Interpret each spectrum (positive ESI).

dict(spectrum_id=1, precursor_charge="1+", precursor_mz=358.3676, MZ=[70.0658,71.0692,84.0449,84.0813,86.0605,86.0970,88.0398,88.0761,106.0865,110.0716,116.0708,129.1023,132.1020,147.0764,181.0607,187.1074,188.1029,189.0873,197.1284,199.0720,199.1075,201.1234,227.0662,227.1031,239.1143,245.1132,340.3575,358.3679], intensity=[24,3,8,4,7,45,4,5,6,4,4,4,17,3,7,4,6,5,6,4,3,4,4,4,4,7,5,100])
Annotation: Tentative composition C22H48NO2+. (p = 0.86) The spectrum may be mixed. Retention time: 277 s. Energy setting: 35.
Peak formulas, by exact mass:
- 358.3679 C22H48NO2+ precursor
- 340.3575 C22H46NO+

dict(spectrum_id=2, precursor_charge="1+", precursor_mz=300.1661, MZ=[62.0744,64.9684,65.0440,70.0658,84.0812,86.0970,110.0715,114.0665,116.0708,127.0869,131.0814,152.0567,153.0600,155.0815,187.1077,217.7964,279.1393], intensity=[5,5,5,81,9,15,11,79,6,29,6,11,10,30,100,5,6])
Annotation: Tentative composition C12H22N5O4+. (p = 0.79). Retention time: 298 s. Energy setting: 35.
Peak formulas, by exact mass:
- 187.1077 C8H15N2O3+
- 155.0815 C7H11N2O2+
- 152.0567 C5H6N5O+
- 131.0814 C5H11N2O2+
- 127.0869 C6H11N2O+
- 114.0665 C4H8N3O+
- 110.0715 C5H8N3+
- 86.0970 C5H12N+
- 84.0812 C5H10N+
- 70.0658 C4H8N+

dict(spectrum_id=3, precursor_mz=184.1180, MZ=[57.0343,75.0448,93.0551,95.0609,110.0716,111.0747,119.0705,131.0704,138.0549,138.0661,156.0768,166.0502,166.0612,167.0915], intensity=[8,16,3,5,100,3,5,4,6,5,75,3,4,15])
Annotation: Tentative composition C6H18NO5+. This spectrum alone may not be enough to confirm it. Much of the strong signal is not assigned to this ion. The spectrum may be mixed. Retention time: 298 s. Energy setting: 35.

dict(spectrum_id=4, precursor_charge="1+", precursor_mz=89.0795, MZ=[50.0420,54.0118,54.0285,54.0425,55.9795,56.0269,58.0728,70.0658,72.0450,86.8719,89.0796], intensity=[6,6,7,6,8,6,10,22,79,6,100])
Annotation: No annotation. Retention time: 306 s. Energy setting: 35.

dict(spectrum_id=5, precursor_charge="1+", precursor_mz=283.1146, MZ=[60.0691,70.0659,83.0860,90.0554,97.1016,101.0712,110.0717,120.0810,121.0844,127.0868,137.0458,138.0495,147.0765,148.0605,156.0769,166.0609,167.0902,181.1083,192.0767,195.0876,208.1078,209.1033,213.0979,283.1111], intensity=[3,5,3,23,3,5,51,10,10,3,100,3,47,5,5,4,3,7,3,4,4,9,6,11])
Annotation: Small ions: 156.0769 C6H10N3O2+, 147.0765 C5H11N2O3+, 137.0458 C5H5N4O+, 110.0717 C5H8N3+, 90.0554 C3H8NO2+. Often a marker: 110.0717 (histidine immonium); isomers are possible. Ranked ion formulas (unconfirmed): C10H15N6O4+ (score 0.37, explains 87%). Retention time: 313 s. Energy setting: 35.

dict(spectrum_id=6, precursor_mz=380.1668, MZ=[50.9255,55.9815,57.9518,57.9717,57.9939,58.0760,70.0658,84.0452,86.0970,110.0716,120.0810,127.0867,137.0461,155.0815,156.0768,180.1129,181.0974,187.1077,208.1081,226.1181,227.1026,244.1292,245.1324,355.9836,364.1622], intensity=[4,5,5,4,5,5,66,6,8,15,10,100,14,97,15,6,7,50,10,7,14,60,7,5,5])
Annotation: Small ions: 156.0768 C6H10N3O2+, 155.0815 C7H11N2O2+, 137.0461 C5H5N4O+, 127.0867 C6H11N2O+, 120.0810 C8H10N+, 110.0716 C5H8N3+, 86.0970 C5H12N+, 70.0658 C4H8N+. Often a marker: 110.0716 (histidine immonium), 70.0658 (proline immonium); isomers are possible. Retention time: 313 s. Energy setting: 35.

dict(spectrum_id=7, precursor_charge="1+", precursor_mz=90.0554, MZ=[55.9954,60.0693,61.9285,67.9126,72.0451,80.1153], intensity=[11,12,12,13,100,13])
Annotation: Precursor loses H2O to 72.0451. Small ions: 72.0451 C3H6NO+. Retention time: 314 s. Energy setting: 35.

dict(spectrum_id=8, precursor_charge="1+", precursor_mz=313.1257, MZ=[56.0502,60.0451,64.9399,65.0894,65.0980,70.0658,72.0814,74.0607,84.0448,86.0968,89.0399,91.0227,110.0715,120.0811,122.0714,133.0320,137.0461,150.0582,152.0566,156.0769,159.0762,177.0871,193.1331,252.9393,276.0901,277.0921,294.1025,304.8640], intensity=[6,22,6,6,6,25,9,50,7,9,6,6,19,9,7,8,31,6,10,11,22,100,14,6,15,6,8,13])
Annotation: Small ions: 156.0769 C6H10N3O2+, 137.0461 C5H5N4O+, 122.0714 C6H8N3+, 120.0811 C8H10N+, 110.0715 C5H8N3+, 86.0968 C5H12N+, 84.0448 C4H6NO+, 74.0607 C3H8NO+, 72.0814 C4H10N+, 70.0658 C4H8N+. Often a marker: 110.0715 (histidine immonium), 70.0658 (proline immonium); isomers are possible. Retention time: 316 s. Energy setting: 35.

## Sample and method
Organism: Bacteroides thetaiotaomicron
MS platform: Thermo Q-Exactive HF
Study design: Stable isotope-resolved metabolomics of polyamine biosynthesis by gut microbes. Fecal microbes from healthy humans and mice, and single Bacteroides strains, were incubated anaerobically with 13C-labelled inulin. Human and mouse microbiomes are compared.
Method: HILIC-HRMS
Material: microbial cells
Treatment: 13C-labelled inulin tracer
Time: 24 h
Strain: ATCC 29148
Project: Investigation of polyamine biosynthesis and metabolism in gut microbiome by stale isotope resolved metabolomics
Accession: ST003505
